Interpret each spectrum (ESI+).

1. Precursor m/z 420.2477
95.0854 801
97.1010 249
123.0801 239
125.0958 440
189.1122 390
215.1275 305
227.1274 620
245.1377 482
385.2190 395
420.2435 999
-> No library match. Candidate ion formulas, none certain: C18H40NNaO6P+ (score 0.26, explains 93%); C22H34N3O5+ (score 0.12, explains 93%). Small ions: 125.0958 C8H13O+, 123.0801 C8H11O+, 97.1010 C7H13+, 95.0854 C7H11+. Observed at 4.2 min.

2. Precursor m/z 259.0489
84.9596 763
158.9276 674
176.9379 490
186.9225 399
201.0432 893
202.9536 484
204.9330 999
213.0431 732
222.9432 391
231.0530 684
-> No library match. No formula scored well. Mass differences fit CO to 231.0530, CH2O2 to 213.0431. Observed at 0.5 min.

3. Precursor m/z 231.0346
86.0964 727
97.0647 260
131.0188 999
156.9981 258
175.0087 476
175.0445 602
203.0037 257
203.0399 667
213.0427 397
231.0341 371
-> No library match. No formula scored well. Mass differences fit CO to 203.0399, C2H4 to 203.0037. Observed at 0.7 min.

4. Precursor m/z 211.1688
93.0697 266 C7H9+
99.0438 372 C5H7O2+
105.0696 429 C8H9+
107.0853 999 C8H11+
119.0853 454
133.1010 309 C10H13+
135.1164 279 C10H15+
153.0907 449 C9H13O2+
175.1478 375 C13H19+
199.0637 520
-> C13H23O2+; most likely C13H22O2 as [M+H]+. No structure assigned. Observed at 3.4 min.

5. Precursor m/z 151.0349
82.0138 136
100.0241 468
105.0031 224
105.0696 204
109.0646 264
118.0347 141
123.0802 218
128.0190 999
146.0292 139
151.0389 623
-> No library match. No formula scored well. Observed at 0.8 min.

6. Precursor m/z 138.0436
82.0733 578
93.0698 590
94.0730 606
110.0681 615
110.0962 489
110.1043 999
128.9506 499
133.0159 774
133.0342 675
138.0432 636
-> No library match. No formula scored well. Observed at 1.5 min.

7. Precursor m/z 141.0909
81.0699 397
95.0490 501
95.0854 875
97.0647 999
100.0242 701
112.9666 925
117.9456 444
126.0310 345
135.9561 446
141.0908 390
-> C8H13O2+; most likely C8H12O2 as [M+H]+. No structure assigned. Observed at 1.8 min.

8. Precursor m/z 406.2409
81.0698 557 C6H9+
95.0851 407 C7H11+
97.1010 799 C7H13+
125.0958 930 C8H13O+
126.0991 405
189.1117 775 C9H17O4+
213.1116 435 C11H17O4+
227.1273 999 C12H19O4+
245.1379 460 C12H21O5+
371.2057 791 C19H31O7+
-> Ion formula probably C19H36NO8+. Observed at 4.1 min.

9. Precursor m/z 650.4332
87.0439 149 C4H7O2+
87.0802 125 C5H11O+
89.0597 999 C4H9O2+
111.9624 48
130.9256 48
131.1066 202 C7H15O2+
133.0854 195 C6H13O3+
175.1337 92
203.8530 47
544.7871 59
-> C29H64NO14+; most likely C29H60O14 as [M+NH4]+. No structure assigned. Observed at 3.7 min.
Structure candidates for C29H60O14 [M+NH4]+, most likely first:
  CCCOCCOCCOCCOCCOCCOCCOCCOCCOCCOCCOCCOCCOCCO (in silico) 9%
  CC(C)OCCOCCOCCOCCOCCOCCOCCOCCOCCOCCOCCOCCOCCO (in silico) 6%
  not listed 85%

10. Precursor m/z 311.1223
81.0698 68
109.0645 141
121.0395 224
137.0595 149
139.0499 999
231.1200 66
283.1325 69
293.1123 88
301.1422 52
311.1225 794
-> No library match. Candidate ion formulas, none certain: C14H19N2O6+ (score 0.66, explains 69%). The first would be C14H18N2O6 as [M+H]+. Assuming C14H19N2O6+: assigned ions: 293.1123 C14H17N2O5+, 139.0499 C6H7N2O2+, 137.0595 C8H9O2+, 121.0395 C6H5N2O+, 109.0645 C7H9O+, 81.0698 C6H9+. Observed at 0.8 min.

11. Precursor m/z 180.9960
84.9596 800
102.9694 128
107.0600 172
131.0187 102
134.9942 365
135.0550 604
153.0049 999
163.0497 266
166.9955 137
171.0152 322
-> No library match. No formula scored well. Observed at 0.4 min.

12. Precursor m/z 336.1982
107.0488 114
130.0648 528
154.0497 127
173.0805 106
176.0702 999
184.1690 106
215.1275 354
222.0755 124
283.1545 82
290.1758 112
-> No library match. No formula scored well. Small ions: 130.0648 C9H8N+, 107.0488 C7H7O+. Commonly read as 130.0648 (indole methylene), though other structures fit. Observed at 3.2 min.

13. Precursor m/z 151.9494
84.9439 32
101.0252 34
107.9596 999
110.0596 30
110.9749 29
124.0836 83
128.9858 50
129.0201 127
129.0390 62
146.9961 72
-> Reads as inorganic or metal-containing ion. Observed at 1.4 min.

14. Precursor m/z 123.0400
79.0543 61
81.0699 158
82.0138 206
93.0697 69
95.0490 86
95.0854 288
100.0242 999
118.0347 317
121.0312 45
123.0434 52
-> Likely magnesium adduct ion: MgC4H7N2O+. Observed at 1.7 min.

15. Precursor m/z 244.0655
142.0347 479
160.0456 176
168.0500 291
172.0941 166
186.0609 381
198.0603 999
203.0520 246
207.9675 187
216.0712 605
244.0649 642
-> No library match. No formula scored well. Mass differences fit CO to 216.0712, CH2O2 to 198.0603. Observed at 0.4 min.

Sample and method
Species named by the depositors: Homo sapiens
Mass spectrometer: Q Exactive
Preparation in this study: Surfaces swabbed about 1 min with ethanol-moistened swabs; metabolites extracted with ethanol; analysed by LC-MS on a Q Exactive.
Extract: ethanol
Material: surface swab
Setting: house
Data set: Homechem LCMS data
